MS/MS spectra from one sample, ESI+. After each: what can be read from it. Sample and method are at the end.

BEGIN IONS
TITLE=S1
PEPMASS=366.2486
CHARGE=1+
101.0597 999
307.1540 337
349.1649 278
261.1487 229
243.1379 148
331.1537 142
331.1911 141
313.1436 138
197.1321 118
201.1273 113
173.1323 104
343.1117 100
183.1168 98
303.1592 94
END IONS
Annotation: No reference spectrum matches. No confident formula. Fragments with one fitting formula: 101.0597 C5H9O2+. Retention time: 7.5 min.

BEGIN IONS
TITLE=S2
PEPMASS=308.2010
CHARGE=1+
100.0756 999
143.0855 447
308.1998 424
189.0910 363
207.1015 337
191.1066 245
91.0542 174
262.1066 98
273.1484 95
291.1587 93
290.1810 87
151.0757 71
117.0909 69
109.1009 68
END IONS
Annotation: Best ion formula, uncertain: C21H26NO+. This ion alone may not settle the call. Retention time: 7.6 min.

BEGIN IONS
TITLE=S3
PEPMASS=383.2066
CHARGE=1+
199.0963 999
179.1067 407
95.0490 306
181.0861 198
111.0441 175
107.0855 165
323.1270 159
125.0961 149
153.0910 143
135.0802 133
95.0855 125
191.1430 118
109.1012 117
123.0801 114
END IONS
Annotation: Best ion formula, uncertain: C20H31O7+. Retention time: 7.9 min.

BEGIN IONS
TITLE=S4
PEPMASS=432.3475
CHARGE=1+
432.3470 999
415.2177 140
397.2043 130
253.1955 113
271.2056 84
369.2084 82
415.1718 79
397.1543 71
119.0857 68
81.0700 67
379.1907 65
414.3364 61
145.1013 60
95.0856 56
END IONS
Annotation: Best ion formula, uncertain: C27H46NO3+. Retention time: 8.1 min.

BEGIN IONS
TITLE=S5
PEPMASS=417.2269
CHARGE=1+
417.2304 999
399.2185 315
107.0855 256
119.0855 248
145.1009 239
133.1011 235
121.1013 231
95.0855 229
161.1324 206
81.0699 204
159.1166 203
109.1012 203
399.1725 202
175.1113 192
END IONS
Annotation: Composition C24H33O6+; not identified further. Retention time: 8.4 min.

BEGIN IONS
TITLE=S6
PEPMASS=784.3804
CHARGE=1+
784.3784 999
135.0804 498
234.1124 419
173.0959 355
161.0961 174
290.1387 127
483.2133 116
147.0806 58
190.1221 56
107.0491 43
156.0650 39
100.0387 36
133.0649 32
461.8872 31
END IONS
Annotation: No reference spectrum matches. No confident formula. Fragments with one fitting formula: 156.0650 C7H10NO3+, 107.0491 C7H7O+. Retention time: 8.5 min.

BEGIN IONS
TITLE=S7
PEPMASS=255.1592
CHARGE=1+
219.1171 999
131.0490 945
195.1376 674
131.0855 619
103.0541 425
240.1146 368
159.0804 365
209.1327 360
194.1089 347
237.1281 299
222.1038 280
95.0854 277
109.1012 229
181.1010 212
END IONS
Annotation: Best ion formula, uncertain: C14H23O4+. Retention time: 8.9 min.
Possible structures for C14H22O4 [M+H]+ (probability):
- aspergillide A, CC1CCCC=CC2CCC(O)C(CC(=O)O1)O2 0.15
- other 0.85

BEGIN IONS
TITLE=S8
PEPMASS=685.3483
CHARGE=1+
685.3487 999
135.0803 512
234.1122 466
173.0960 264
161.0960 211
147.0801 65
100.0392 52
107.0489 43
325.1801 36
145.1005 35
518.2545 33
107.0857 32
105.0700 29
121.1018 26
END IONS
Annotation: Peaks explained: 234.1122 C13H16NO3+, 173.0960 C12H13O+. Ion C40H49N2O8+, likely [M+H]+ of C40H48N2O8; structure open. Retention time: 9.1 min.
Possible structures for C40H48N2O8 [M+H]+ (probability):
- CC(C)(c1ccc(OCC(O)CN)cc1)c1ccc(OCC(O)COc2ccc(C(C)(C)c3ccc(OCC4CNC(=O)O4)cc3)cc2)cc1 (in silico) 0.15
- other 0.85

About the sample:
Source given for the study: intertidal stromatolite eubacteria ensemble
MS platform: Q Exactive
Preparation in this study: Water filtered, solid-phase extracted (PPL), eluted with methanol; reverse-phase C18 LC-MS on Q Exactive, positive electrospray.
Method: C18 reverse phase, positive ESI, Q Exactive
Site: S4
Material: pool water (dissolved organic matter)
Setting: stromatolite barrage pool
Dataset: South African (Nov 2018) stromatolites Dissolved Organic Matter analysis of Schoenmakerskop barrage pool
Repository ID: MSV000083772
